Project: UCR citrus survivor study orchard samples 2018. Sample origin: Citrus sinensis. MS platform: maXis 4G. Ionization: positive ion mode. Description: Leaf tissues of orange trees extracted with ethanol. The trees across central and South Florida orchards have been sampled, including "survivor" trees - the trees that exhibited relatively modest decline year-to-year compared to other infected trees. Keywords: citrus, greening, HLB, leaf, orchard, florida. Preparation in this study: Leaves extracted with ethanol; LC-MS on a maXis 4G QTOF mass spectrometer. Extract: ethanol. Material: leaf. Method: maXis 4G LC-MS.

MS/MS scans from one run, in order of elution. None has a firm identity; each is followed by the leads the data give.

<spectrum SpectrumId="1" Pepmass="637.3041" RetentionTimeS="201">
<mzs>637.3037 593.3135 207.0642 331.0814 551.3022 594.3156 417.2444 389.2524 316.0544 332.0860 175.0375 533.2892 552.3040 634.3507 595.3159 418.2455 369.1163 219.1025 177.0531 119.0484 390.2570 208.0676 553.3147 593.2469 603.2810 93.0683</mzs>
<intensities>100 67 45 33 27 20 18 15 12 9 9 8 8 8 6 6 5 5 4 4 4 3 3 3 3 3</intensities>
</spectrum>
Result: Losses from the precursor: CO2 to 593.3135, C3H2O3 to 551.3022.

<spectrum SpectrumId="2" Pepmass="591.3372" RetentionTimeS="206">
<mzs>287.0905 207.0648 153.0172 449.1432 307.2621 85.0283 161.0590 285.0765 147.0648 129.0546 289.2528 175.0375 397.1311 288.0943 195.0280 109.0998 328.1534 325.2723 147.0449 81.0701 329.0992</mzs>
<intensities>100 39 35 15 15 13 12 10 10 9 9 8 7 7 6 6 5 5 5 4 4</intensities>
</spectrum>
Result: Small ions: 129.0546 C6H9O3+, 85.0283 C4H5O2+.

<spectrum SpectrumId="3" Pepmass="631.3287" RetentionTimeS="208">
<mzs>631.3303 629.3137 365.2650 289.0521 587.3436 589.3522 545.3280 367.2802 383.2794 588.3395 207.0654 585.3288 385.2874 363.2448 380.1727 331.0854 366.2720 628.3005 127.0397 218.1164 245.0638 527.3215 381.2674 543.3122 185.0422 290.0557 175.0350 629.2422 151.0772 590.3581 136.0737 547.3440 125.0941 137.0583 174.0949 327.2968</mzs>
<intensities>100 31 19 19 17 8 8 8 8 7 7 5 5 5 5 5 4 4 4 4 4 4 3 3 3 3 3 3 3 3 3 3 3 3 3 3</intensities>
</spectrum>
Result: C29H52NaO13+; most likely C29H52O13 as [M+Na]+. No structure assigned.
